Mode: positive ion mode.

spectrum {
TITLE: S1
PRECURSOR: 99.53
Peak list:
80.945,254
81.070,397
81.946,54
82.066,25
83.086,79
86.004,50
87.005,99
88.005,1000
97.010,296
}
No confident formula. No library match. RT = 124 s

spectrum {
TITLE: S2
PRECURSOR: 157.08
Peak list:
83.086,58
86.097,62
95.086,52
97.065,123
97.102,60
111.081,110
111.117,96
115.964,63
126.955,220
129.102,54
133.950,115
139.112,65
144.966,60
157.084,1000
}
Low-mass fragments fit 97.102 C7H13+, 95.086 C7H11+, 83.086 C6H11+. No confident formula. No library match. RT = 127 s

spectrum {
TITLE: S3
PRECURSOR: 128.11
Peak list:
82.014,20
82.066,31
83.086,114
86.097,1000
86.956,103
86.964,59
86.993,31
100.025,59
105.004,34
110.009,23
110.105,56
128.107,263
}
No confident formula. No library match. RT = 127 s

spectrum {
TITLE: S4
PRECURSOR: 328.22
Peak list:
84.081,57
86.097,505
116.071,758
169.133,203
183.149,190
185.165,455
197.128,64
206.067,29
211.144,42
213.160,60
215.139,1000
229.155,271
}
Low-mass fragments fit 116.071 C5H10NO2+, 86.097 C5H12N+, 84.081 C5H10N+. Possible markers: 86.097 (leucine or isoleucine immonium). No confident formula. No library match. RT = 128 s

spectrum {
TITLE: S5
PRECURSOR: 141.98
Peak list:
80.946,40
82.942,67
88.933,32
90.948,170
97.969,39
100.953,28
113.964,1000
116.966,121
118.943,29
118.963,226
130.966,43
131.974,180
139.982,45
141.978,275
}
Reads as inorganic or metal-containing ion. RT = 129 s

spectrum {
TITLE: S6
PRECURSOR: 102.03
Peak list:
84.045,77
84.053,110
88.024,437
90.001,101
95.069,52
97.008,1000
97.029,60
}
No confident formula. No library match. RT = 130 s

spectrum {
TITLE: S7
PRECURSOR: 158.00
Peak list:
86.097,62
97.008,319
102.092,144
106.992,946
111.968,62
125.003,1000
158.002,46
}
No confident formula. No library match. RT = 132 s

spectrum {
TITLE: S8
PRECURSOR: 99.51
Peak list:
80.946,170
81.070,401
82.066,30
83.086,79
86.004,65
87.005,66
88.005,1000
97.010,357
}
No confident formula. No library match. RT = 134 s

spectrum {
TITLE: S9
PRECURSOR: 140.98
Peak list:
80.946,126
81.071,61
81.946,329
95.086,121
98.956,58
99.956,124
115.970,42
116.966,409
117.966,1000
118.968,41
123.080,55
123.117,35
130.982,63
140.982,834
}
Reads as inorganic or metal-containing ion. RT = 134 s

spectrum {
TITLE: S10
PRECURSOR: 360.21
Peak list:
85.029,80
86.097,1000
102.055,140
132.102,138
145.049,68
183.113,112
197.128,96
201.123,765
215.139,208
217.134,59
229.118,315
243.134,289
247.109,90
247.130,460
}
Low-mass fragments fit 102.055 C4H8NO2+, 86.097 C5H12N+, 85.029 C4H5O2+. Possible markers: 86.097 (leucine or isoleucine immonium). No confident formula. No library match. RT = 136 s

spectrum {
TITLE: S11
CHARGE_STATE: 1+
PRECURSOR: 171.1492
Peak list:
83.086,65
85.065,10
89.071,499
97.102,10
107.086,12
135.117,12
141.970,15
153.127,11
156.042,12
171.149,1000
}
Low-mass fragments fit 89.071 C3H9N2O+, 83.086 C6H11+. No confident formula. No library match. RT = 137 s

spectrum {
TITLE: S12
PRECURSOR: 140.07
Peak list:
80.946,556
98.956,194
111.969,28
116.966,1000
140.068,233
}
Reads as inorganic or metal-containing ion. RT = 137 s

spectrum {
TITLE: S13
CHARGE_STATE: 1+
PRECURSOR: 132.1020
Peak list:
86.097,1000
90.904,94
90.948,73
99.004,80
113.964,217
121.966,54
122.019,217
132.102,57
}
Low-mass fragments fit 86.097 C5H12N+. Possible markers: 86.097 (leucine or isoleucine immonium). No confident formula. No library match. RT = 138 s

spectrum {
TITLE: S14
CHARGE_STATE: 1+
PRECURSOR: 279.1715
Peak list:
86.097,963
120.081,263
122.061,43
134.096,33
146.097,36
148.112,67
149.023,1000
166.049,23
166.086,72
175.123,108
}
Low-mass fragments fit 148.112 C10H14N+, 120.081 C8H10N+, 86.097 C5H12N+. Possible markers: 120.081 (phenylalanine immonium), 86.097 (leucine or isoleucine immonium). No confident formula. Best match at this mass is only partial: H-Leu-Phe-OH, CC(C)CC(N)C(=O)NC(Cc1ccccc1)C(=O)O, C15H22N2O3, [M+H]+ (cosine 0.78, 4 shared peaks). RT = 138 s

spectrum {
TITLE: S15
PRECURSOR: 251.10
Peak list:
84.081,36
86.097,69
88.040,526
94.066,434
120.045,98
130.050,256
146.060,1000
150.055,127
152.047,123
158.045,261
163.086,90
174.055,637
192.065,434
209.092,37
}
Low-mass fragments fit 130.050 C5H8NO3+, 94.066 C6H8N+, 88.040 C3H6NO2+, 86.097 C5H12N+. No confident formula. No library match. RT = 140 s

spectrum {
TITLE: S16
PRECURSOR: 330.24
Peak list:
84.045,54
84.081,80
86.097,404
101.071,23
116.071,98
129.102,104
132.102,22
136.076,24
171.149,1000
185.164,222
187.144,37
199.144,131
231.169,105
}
Low-mass fragments fit 129.102 C6H13N2O+, 116.071 C5H10NO2+, 86.097 C5H12N+, 84.081 C5H10N+, 84.045 C4H6NO+. Possible markers: 86.097 (leucine or isoleucine immonium). No confident formula. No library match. RT = 141 s

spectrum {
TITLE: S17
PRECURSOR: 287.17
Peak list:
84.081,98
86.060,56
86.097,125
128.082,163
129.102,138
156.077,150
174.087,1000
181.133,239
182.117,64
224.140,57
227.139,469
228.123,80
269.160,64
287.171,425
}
Low-mass fragments fit 174.087 C6H12N3O3+, 156.077 C6H10N3O2+, 128.082 C5H10N3O+, 86.097 C5H12N+, 86.060 C4H8NO+, 84.081 C5H10N+. No confident formula. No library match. RT = 141 s

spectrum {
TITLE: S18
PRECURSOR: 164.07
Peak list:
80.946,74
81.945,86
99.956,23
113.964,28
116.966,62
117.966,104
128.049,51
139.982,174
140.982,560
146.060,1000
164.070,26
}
No confident formula. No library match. RT = 143 s

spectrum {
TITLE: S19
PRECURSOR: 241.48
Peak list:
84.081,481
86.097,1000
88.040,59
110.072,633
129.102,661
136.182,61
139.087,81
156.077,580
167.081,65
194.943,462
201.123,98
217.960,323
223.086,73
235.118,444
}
No confident formula. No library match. RT = 143 s

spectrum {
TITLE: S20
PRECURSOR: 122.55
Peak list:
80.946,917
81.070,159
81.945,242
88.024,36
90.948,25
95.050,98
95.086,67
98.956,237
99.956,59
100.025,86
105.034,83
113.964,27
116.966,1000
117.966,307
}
No confident formula. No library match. RT = 144 s

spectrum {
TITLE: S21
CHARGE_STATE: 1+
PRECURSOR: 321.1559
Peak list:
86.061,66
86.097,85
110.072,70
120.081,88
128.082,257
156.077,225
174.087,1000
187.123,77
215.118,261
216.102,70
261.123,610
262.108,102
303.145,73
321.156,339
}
Low-mass fragments fit 174.087 C6H12N3O3+, 156.077 C6H10N3O2+, 128.082 C5H10N3O+, 120.081 C8H10N+, 86.097 C5H12N+, 86.061 C4H8NO+. No confident formula. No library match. RT = 144 s

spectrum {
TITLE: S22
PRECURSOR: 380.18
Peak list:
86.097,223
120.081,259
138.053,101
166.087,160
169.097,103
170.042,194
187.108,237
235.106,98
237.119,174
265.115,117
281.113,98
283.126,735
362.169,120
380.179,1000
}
Low-mass fragments fit 120.081 C8H10N+, 86.097 C5H12N+. Possible markers: 120.081 (phenylalanine immonium), 86.097 (leucine or isoleucine immonium). No confident formula. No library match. RT = 145 s

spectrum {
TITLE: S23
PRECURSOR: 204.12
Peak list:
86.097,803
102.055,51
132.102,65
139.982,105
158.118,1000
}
No confident formula. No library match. RT = 146 s

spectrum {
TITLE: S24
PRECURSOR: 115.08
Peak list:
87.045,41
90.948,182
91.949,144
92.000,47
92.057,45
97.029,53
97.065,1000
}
No confident formula. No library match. RT = 147 s

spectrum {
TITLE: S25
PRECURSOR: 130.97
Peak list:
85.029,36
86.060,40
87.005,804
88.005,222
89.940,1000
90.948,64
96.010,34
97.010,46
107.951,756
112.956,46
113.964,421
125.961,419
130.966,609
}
Reads as inorganic or metal-containing ion. RT = 147 s

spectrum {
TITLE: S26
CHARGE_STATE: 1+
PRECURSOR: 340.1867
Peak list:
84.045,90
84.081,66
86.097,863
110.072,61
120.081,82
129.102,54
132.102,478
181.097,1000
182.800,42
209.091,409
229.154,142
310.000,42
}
Low-mass fragments fit 129.102 C6H13N2O+, 120.081 C8H10N+, 86.097 C5H12N+, 84.081 C5H10N+, 84.045 C4H6NO+. Possible markers: 86.097 (leucine or isoleucine immonium). No confident formula. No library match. RT = 147 s

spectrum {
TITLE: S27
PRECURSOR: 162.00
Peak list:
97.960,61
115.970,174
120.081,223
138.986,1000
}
Reads as inorganic or metal-containing ion. RT = 149 s

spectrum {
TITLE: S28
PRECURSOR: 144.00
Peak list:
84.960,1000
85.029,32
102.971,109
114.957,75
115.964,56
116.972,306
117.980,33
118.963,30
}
Reads as inorganic or metal-containing ion. RT = 149 s

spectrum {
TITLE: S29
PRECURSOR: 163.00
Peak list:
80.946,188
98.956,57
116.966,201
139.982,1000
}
Reads as inorganic or metal-containing ion. RT = 149 s

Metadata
Organism or sample type: Streptomyces albus
Acquired on: Q Exactive
Preparation in this study: Grown on ISP2 agar for 6 days; extracted with butanol or methanol; analysed on a Q Exactive.
Time: 6 days
Strain: ATCC 21838
Medium: ISP2 agar
Extract: methanol
Data set: Streptomyces albus ATCC 21838
